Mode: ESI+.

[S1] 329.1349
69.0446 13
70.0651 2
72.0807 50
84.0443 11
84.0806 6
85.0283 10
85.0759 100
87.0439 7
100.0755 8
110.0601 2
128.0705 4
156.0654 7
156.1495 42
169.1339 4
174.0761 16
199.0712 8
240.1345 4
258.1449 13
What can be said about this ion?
By mass alone: 174.0761 C7H12NO4+, 156.0654 C7H10NO3+, 100.0755 C5H10NO+, 87.0439 C4H7O2+, 85.0759 C4H9N2+, 85.0283 C4H5O2+, 84.0806 C5H10N+, 84.0443 C4H6NO+, 72.0807 C4H10N+, 69.0446 C3H5N2+. Retention time: 1.1 min.

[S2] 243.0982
55.9344 11
58.0651 100 C3H8N+
69.9498 6
70.0651 3
72.0807 6 C4H10N+
72.9370 10
73.9450 4
84.0443 44 C4H6NO+
84.0807 6 C5H10N+
85.0760 9 C4H9N2+
86.0794 4
86.0964 3
87.9605 5
89.9399 4
90.9475 10
105.9348 3
107.9501 4
111.0916 3
114.0916 7 C6H12NO+
115.0948 7
129.1024 10 C6H13N2O+
130.0500 9 C5H8NO3+
130.1056 10
131.9504 6
140.0706 4 C7H10NO2+
145.9666 6
149.9615 8
199.1642 6
Which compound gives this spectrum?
Tentative composition C10H15N2O5+. Class: Carboxylic acids and derivatives. Estimated probability 0.58. Retention time: 1.3 min.

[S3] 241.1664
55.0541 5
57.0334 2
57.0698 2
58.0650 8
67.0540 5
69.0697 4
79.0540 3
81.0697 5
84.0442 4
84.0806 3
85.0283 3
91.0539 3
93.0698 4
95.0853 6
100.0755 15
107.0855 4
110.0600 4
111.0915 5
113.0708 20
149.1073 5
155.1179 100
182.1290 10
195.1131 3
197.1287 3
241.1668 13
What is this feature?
Ranked ion formulas (unconfirmed): C11H21N4O2+ (score 0.55, explains 100%). If C11H21N4O2+: peaks explained: 182.1290 C9H16N3O+, 155.1179 C8H15N2O+, 149.1073 C9H13N2+, 113.0708 C5H9N2O+, 111.0915 C6H11N2+, 110.0600 C6H8NO+, 100.0755 C5H10NO+, 95.0853 C7H11+, 93.0698 C7H9+, 81.0697 C6H9+, 67.0540 C5H7+, 58.0650 C3H8N+, 55.0541 C4H7+. Retention time: 1.2 min.

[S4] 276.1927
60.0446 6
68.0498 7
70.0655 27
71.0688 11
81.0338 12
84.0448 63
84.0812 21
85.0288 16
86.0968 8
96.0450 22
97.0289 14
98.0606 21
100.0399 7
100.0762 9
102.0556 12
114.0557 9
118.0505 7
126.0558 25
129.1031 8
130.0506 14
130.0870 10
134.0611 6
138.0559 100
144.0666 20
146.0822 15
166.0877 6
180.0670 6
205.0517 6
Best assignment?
By mass alone: 100.0762 C5H10NO+, 98.0606 C5H8NO+, 97.0289 C5H5O2+, 96.0450 C5H6NO+, 86.0968 C5H12N+, 85.0288 C4H5O2+, 84.0812 C5H10N+, 84.0448 C4H6NO+, 81.0338 C5H5O+, 70.0655 C4H8N+, 68.0498 C4H6N+, 60.0446 C2H6NO+. Retention time: 1.1 min.

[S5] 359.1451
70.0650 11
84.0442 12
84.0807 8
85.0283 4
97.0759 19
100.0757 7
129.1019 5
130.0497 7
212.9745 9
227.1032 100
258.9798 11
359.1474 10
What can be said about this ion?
Ranked ion formulas (unconfirmed): C15H23N2O8+ (score 0.66, explains 84%). If C15H23N2O8+: assigned ions: 227.1032 C10H15N2O4+, 130.0497 C5H8NO3+, 129.1019 C6H13N2O+, 100.0757 C5H10NO+, 97.0759 C5H9N2+, 85.0283 C4H5O2+, 84.0807 C5H10N+, 84.0442 C4H6NO+, 70.0650 C4H8N+. Losses from the precursor: C5H8O4 to 227.1032. Retention time: 1.2 min.

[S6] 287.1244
58.0654 100 C3H8N+
84.0448 22 C4H6NO+
84.0811 12 C5H10N+
96.0448 7 C5H6NO+
103.9015 6
114.0554 13 C5H8NO2+
142.0503 9 C6H8NO3+
181.0993 16
241.1209 30
287.1270 16
Which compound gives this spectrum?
Tentative composition C12H19N2O6+. Estimated probability 0.52. Retention time: 1.2 min.

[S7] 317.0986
58.0651 9 C3H8N+
68.0494 6 C4H6N+
70.0649 17 C4H8N+
72.0808 12 C4H10N+
84.0443 37 C4H6NO+
84.0807 39 C5H10N+
85.0285 10 C4H5O2+
86.0963 16 C5H12N+
97.0283 63 C5H5O2+
98.0317 39
98.0599 8 C5H8NO+
100.0755 13 C5H10NO+
114.0548 24 C5H8NO2+
127.1500 6
129.1014 16 C6H13N2O+
129.8759 5
130.0507 9 C5H8NO3+
130.0865 13 C6H12NO2+
136.0618 100
137.0650 62
142.0498 23 C6H8NO3+
143.1178 7
147.1126 7
157.0612 17 C6H9N2O3+
157.9327 6
Which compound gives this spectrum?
Tentative composition C12H17N2O8+. The call may need more than this one scan. Estimated probability 0.78. Retention time: 1.1 min.
Chance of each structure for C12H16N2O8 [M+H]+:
  O=C(O)CCC(NC(=O)CN1C(=O)CCC1C(=O)O)C(=O)O (in silico): 12%
  O=C(O)CCC(NC(=O)C1CCC(=O)N1CC(=O)O)C(=O)O (in silico): 3%
  none of these: 85%

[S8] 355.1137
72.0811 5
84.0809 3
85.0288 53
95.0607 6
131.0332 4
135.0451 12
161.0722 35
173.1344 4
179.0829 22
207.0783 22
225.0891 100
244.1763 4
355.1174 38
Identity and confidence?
By mass alone: 95.0607 C5H7N2+, 85.0288 C4H5O2+. Retention time: 1.1 min.

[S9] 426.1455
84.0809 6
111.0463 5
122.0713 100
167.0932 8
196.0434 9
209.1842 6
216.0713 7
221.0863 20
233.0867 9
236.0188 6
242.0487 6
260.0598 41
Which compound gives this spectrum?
Ranked ion formulas (unconfirmed): C16H22FN7O4P+ (score 0.82, explains 89%). If right, neutral C16H21FN7O4P, [M+H]+. If C16H22FN7O4P+: assigned ions: 260.0598 C9H12FN3O3P+, 84.0809 C5H10N+. Retention time: 1.3 min.

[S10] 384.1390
84.0443 7 C4H6NO+
183.0758 50 C8H11N2O3+
224.0551 73 C10H10NO5+
249.0866 7 C12H13N2O4+
267.0980 100 C12H15N2O5+
286.0947 6
309.1085 8 C14H17N2O6+ (loss of H6NNaO2)
384.1425 46
What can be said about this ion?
C14H23N3NaO8+; most likely C14H23N3O8 as [M+Na]+. No structure assigned. Another ion of the same compound would help confirm this. Estimated probability 0.76. Retention time: 1.3 min.

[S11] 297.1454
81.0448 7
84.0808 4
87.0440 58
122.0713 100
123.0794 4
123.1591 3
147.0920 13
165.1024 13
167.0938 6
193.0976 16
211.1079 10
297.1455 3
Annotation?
Losses from the precursor: C5H8O4 to 165.1024. By mass alone: 165.1024 C9H13N2O+, 147.0920 C9H11N2+, 122.0713 C6H8N3+, 87.0440 C4H7O2+, 81.0448 C4H5N2+. Retention time: 1.3 min.

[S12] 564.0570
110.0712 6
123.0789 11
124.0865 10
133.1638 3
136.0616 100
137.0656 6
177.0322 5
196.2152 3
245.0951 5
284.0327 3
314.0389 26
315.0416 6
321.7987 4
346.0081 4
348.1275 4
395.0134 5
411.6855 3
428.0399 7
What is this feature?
By mass alone: 136.0616 C5H6N5+, 124.0865 C6H10N3+, 110.0712 C5H8N3+. Retention time: 1.3 min.

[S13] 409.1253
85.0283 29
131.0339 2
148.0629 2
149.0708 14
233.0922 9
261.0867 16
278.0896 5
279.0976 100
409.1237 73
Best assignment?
Ranked ion formulas (unconfirmed): C18H21N2O9+ (score 0.64, explains 93%). If right, neutral C18H20N2O9, [M+H]+. If C18H21N2O9+: main product ions: 279.0976 C13H15N2O5+, 261.0867 C13H13N2O4+, 233.0922 C12H13N2O3+, 149.0708 C8H9N2O+, 85.0283 C4H5O2+. Retention time: 1.3 min.

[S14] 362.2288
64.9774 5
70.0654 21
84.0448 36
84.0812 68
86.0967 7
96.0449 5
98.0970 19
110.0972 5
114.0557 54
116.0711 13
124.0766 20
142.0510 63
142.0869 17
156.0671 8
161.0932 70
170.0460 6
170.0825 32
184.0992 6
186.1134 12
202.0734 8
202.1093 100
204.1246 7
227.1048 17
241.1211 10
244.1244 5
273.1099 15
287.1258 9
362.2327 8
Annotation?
By mass alone: 116.0711 C5H10NO2+, 98.0970 C6H12N+, 96.0449 C5H6NO+, 86.0967 C5H12N+, 84.0812 C5H10N+, 84.0448 C4H6NO+, 70.0654 C4H8N+. Retention time: 1.1 min.

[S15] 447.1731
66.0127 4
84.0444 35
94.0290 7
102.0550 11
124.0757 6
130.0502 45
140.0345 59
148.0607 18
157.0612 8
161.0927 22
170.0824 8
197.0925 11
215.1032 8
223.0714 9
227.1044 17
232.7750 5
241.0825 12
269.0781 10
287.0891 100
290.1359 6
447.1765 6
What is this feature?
Ranked ion formulas (unconfirmed): C17H27N4O10+ (score 0.31, explains 85%). By mass alone: 157.0612 C6H9N2O3+, 140.0345 C6H6NO3+, 130.0502 C5H8NO3+, 124.0757 C7H10NO+, 102.0550 C4H8NO2+, 94.0290 C5H4NO+, 84.0444 C4H6NO+. Retention time: 1.3 min.

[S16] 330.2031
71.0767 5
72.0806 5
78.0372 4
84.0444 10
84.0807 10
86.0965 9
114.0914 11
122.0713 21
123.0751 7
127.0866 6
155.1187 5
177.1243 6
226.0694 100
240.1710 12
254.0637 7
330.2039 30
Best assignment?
By mass alone: 127.0866 C6H11N2O+, 122.0713 C6H8N3+, 114.0914 C6H12NO+, 86.0965 C5H12N+, 84.0807 C5H10N+, 84.0444 C4H6NO+, 72.0806 C4H10N+. Retention time: 1.3 min.

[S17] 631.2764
80.8695 3
129.1023 4
166.0535 17 C5H12NO3S+
199.1080 20 C9H15N2O3+
248.0443 3
263.1068 100
286.1411 4
357.8369 4
374.1425 6 C20H24NO4S+
416.2641 5
577.6212 4
631.2782 13 C26H43N6O10S+ precursor
Best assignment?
C26H43N6O10S+; most likely C26H42N6O10S as [M+H]+. No structure assigned. Class: Polypeptides. This scan alone may not settle the call. Estimated probability 0.86. Retention time: 1.3 min.
Chance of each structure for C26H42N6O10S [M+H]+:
  CS(=O)CCC(NC(=O)C1CCCN1C(=O)C(CCC(=O)O)NC(=O)C(CCCCN)NC(=O)C1CCC(=O)N1)C(=O)O (in silico): 19%
  none of these: 81%

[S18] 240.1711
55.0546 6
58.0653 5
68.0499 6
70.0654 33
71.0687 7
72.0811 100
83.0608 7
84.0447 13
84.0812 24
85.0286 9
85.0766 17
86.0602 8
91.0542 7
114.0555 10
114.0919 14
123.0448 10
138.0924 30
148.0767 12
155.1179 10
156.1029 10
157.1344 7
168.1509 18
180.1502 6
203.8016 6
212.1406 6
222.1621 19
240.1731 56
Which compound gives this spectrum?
By mass alone: 155.1179 C8H15N2O+, 114.0919 C6H12NO+, 91.0542 C7H7+, 86.0602 C4H8NO+, 85.0766 C4H9N2+, 85.0286 C4H5O2+, 84.0812 C5H10N+, 84.0447 C4H6NO+, 83.0608 C4H7N2+, 72.0811 C4H10N+, 70.0654 C4H8N+, 68.0499 C4H6N+, 55.0546 C4H7+. Retention time: 1.1 min.

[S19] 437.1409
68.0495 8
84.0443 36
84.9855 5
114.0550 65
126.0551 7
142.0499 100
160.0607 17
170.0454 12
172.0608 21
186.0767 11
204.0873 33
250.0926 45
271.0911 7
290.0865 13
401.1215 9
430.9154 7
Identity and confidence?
Ranked ion formulas (unconfirmed): C16H25N2O12+ (score 0.86, explains 84%). If right, neutral C16H24N2O12, [M+H]+. If C16H25N2O12+: fragment formulas: 290.0865 C11H16NO8+, 271.0911 C11H15N2O6+, 250.0926 C9H16NO7+, 204.0873 C8H14NO5+, 186.0767 C8H12NO4+, 172.0608 C7H10NO4+, 170.0454 C7H8NO4+, 160.0607 C6H10NO4+, 142.0499 C6H8NO3+, 126.0551 C6H8NO2+, 114.0550 C5H8NO2+, 84.0443 C4H6NO+, 68.0495 C4H6N+. Retention time: 1.2 min.

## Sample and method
Source: Escherichia coli
MS platform: Orbitrap ID-X
Extract: methanol pellet extraction
Method: Orbitrap ID-X LC-MS/MS
Medium: M20
Project: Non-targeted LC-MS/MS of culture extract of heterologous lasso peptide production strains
